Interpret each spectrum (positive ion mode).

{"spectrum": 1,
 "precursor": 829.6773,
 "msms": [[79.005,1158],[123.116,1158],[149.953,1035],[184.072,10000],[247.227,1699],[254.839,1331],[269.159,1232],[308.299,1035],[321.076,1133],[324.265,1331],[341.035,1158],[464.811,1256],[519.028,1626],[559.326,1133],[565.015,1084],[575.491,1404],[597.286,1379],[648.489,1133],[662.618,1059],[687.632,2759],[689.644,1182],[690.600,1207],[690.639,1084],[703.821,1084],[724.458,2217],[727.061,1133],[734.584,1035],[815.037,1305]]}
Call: Ion formula probably C47H94N2O7P+. A better scan would help confirm this. Eluted at 7.6 min.
Annotated peaks: 734.584: C44H81NO5P+ (loss of C3H13NO2); 690.639: C44H84NO4+; 662.618: C39H85NO4P+; 324.265: C16H39NO3P+; 247.227: C14H31O3+; 123.116: C9H15+

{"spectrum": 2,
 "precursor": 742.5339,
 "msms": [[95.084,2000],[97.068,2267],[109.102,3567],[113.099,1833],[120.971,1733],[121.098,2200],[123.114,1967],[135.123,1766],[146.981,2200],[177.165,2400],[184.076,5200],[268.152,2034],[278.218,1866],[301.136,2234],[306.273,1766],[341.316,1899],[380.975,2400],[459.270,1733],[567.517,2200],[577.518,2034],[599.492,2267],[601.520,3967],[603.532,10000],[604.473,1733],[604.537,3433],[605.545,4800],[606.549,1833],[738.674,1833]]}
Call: Ion formula probably C41H77NO8P+. Eluted at 8.0 min.
Annotated peaks: 603.532: C39H71O4+; 601.520: C39H69O4+; 577.518: C37H69O4+; 567.517: C39H67O2+; 177.165: C13H21+; 109.102: C8H13+

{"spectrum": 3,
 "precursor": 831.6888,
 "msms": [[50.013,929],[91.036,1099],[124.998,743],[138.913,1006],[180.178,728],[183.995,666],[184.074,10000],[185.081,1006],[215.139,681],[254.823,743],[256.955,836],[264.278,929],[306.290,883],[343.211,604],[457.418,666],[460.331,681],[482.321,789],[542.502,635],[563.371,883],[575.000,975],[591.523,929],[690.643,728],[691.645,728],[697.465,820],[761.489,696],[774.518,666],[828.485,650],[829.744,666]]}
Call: Ion formula probably C47H96N2O7P+. A better scan would help confirm this. Eluted at 8.0 min.
Annotated peaks: 691.645: C40H88N2O4P+; 690.643: C44H84NO4+; 482.321: C23H49NO7P+; 215.139: C10H19N2O3+; 185.081: C9H13O4+; 124.998: C4HN2O3+

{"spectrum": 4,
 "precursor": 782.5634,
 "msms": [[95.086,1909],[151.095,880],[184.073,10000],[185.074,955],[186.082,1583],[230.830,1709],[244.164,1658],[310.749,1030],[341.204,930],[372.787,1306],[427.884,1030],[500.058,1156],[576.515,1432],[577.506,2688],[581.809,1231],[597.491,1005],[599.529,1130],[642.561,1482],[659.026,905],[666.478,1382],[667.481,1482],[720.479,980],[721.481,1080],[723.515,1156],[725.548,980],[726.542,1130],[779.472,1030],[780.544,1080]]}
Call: C44H81NO8P+; most likely C44H80NO8P as [M+H]+. No structure assigned. A better scan would help confirm this. Eluted at 7.4 min.
Annotated peaks: 726.542: C41H77NO7P+ (loss of C3H4O); 725.548: C42H78O7P+ (loss of C2H3NO); 642.561: C38H77NO4P+; 576.515: C33H71NO4P+; 95.086: C7H11+

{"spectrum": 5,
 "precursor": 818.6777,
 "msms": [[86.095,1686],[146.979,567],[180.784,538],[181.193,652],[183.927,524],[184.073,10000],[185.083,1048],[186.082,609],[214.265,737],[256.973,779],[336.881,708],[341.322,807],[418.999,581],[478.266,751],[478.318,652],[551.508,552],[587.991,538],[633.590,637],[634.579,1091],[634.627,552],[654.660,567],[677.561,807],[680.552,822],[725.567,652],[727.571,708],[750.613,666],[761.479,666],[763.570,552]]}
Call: A weak lead: PC O-38:2, C46H90NO7P, [M+NH4]+. What was isolated is the M+1 isotope of that ion. Eluted at 7.9 min.

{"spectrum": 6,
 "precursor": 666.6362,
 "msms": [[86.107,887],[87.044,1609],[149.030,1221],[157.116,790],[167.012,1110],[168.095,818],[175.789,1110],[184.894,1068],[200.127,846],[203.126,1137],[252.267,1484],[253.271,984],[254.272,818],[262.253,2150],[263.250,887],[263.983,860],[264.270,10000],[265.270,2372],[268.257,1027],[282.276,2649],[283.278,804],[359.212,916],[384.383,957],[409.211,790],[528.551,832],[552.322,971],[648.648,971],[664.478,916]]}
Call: Likely the lipid Cer 42:1;O3 (C42H83NO4, [M+H]+). Eluted at 9.7 min.
Annotated peaks: 384.383: C24H50NO2+; 264.270: C18H34N+; 262.253: C18H32N+; 252.267: C17H34N+; 200.127: C10H18NO3+; 87.044: C4H7O2+

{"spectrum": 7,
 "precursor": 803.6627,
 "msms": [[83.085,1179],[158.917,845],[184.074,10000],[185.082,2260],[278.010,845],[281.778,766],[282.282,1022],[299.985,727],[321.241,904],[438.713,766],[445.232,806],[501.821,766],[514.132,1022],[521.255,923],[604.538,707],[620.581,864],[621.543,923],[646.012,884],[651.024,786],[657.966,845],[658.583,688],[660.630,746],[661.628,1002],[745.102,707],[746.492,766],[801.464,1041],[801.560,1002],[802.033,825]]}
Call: Likely the lipid SM 40:1;O3 (C45H91N2O7P, [M+H]+). Eluted at 7.7 min.
Annotated peaks: 660.630: C43H82NO3+; 620.581: C43H74NO+; 185.082: C9H13O4+; 83.085: C6H11+

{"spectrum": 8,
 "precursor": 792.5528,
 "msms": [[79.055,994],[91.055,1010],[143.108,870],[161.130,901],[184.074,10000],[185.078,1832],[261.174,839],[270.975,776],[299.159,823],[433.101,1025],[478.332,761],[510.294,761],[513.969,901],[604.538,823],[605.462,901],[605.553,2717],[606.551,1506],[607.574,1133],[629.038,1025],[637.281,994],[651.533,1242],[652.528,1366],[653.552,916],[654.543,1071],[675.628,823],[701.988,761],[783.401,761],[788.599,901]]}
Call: Ion formula probably C45H79NO8P+. Eluted at 8.7 min.
Annotated peaks: 653.552: C43H73O4+; 605.553: C39H73O4+; 510.294: C27H45NO6P+; 478.332: C24H49NO6P+; 91.055: C7H7+; 79.055: C6H7+

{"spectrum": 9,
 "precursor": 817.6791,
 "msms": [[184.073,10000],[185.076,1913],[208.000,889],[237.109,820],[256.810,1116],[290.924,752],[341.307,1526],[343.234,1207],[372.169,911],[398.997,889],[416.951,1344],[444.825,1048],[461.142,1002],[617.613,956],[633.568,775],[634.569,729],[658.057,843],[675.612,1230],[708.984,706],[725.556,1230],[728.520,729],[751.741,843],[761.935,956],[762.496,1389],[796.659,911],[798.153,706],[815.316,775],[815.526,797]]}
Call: Likely the lipid PC O-38:2 (C46H90NO7P, [M+NH4]+). Eluted at 7.2 min.
Annotated peaks: 343.234: C14H36N2O5P+; 208.000: C5H7NO6P+

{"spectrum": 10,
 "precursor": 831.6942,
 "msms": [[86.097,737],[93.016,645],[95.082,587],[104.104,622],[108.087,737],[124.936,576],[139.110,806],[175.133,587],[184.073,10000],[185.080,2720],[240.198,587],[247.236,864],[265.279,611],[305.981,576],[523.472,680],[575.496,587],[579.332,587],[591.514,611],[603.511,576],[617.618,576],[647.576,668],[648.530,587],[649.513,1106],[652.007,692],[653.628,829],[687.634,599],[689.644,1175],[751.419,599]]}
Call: C47H96N2O7P+; most likely C47H92NO7P as [M+NH4]+. No structure assigned. Eluted at 9.7 min.
Annotated peaks: 653.628: C45H81O2+; 649.513: C36H74O7P+; 648.530: C36H75NO6P+; 647.576: C38H80O5P+; 603.511: C35H72O5P+; 591.514: C34H72O5P+; 247.236: C13H31N2O2+; 185.080: C9H13O4+; 175.133: C9H19O3+; 139.110: C9H15O+; 86.097: C5H12N+

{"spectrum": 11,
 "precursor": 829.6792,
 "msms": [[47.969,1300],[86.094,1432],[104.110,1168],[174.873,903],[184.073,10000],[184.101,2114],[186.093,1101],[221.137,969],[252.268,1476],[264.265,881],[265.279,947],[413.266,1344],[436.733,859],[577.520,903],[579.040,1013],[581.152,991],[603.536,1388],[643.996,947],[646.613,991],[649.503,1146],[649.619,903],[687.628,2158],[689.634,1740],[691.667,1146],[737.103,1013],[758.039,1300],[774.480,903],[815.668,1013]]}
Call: C47H94N2O7P+; most likely C47H90NO7P as [M+NH4]+. No structure assigned. Eluted at 8.1 min.
Annotated peaks: 815.668: C46H92N2O7P+ (loss of CH2); 646.613: C42H80NO3+; 603.536: C39H71O4+; 252.268: C17H34N+

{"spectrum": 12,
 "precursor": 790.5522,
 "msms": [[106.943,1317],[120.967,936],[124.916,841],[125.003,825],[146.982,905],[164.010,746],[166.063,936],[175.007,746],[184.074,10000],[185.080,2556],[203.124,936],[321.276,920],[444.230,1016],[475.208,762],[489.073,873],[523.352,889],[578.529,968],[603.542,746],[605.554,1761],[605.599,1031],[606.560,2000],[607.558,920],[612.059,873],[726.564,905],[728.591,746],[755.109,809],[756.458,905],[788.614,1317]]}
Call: Ion formula probably C42H81NO10P+. A better scan would help confirm this. Eluted at 7.8 min.
Annotated peaks: 606.560: C35H77NO4P+; 605.554: C39H73O4+; 321.276: C21H37O2+; 166.063: C5H13NO3P+; 164.010: C4H7NO4P+

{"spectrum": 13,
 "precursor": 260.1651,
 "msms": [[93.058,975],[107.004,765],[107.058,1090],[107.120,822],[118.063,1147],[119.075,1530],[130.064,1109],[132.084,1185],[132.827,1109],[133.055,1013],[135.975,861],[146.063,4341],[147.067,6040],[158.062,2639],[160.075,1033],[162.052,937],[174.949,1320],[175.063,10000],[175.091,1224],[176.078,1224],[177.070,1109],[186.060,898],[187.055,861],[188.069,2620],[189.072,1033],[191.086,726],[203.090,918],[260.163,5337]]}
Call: [M+H]+ of C16H21NO2; a weak lead is 2-heptyl-3-hydroxy-4(1H)-Quinolone, CCCCCCCc1nc2ccccc2c(O)c1O or something close to it. Eluted at 9.2 min.
Possible structures for C16H21NO2 [M+H]+ (probability): 2-heptyl-3-hydroxy-4(1H)-Quinolone, CCCCCCCc1nc2ccccc2c(O)c1O 0.43; not listed 0.57
Annotated peaks: 260.163: C16H22NO2+ precursor; 188.069: C11H10NO2+ (loss of C5H12); 160.075: C10H10NO+; 130.064: C9H8N+

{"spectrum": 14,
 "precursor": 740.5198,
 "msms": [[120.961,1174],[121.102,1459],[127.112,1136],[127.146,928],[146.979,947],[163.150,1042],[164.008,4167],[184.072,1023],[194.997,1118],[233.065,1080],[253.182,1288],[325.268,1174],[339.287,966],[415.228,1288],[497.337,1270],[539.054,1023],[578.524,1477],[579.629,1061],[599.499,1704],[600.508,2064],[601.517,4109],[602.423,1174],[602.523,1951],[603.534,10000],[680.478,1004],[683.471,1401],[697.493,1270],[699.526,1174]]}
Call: Ion formula probably C39H76NNaO8P+. A better scan would help confirm this. Eluted at 8.8 min.
Annotated peaks: 603.534: C37H72NaO4+; 601.517: C37H70NaO4+; 599.499: C37H68NaO4+; 164.008: C2H8NNaO4P+; 127.112: C8H15O+; 121.102: C9H13+

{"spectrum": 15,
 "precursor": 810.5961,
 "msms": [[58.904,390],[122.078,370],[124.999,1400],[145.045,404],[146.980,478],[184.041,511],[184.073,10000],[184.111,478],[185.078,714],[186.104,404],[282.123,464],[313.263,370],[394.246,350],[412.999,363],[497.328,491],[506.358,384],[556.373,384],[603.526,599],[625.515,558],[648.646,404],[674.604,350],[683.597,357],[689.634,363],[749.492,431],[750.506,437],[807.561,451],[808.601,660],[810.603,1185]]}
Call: Likely the lipid PC 38:4 (C46H84NO8P, [M+H]+). Eluted at 9.1 min.
Annotated peaks: 810.603: C46H85NO8P+ precursor; 184.041: C11H6NO2+; 124.999: C2H6O4P+

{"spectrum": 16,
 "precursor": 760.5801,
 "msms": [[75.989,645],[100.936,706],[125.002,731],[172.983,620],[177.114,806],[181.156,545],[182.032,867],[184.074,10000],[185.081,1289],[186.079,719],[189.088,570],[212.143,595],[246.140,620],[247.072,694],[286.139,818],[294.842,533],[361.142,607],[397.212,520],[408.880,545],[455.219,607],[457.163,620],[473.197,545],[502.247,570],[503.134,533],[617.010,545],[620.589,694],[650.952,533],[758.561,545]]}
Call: Likely the lipid PC 34:1 (C42H82NO8P, [M+H]+). Eluted at 7.0 min.
Annotated peaks: 247.072: C10H16O5P+; 212.143: C15H18N+; 185.081: C9H13O4+

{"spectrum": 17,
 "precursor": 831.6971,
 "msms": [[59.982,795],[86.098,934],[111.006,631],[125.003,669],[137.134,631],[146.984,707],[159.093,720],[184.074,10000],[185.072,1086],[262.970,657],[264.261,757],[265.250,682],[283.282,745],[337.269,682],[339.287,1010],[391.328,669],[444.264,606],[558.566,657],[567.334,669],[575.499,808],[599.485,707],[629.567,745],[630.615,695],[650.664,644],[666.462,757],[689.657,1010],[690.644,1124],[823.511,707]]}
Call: Ion formula probably C47H96N2O7P+. Eluted at 8.5 min.
Annotated peaks: 650.664: C46H84N+; 630.615: C42H80NO2+; 339.287: C21H39O3+; 265.250: C18H33O+; 146.984: C4H4O4P+

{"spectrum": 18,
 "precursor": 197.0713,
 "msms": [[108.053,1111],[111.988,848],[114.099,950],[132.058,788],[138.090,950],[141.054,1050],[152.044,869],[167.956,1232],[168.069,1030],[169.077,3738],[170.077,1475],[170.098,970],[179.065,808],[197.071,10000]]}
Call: C12H9N2O+; most likely C12H8N2O as [M+H]+. No structure assigned. Eluted at 5.1 min.

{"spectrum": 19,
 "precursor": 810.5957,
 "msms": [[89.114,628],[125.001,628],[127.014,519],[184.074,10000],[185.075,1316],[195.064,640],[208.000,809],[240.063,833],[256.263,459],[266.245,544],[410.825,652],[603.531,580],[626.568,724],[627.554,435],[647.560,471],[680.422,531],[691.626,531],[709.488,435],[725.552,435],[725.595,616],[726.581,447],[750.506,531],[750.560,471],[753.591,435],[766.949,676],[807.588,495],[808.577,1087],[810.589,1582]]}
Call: Likely the lipid PC 38:4 (C46H84NO8P, [M+H]+). Eluted at 8.2 min.
Annotated peaks: 726.581: C42H81NO6P+ (loss of C4H4O2); 725.552: C42H78O7P+ (loss of C4H7NO); 691.626: C44H83O5+; 647.560: C41H75O5+; 256.263: C16H34NO+; 240.063: C7H15NO6P+; 208.000: C5H7NO6P+; 195.064: C10H11O4+; 125.001: C2H6O4P+

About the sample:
MS platform: maXis
Sample: run type: blank
Dataset: CF Strains ASM Media
MassIVE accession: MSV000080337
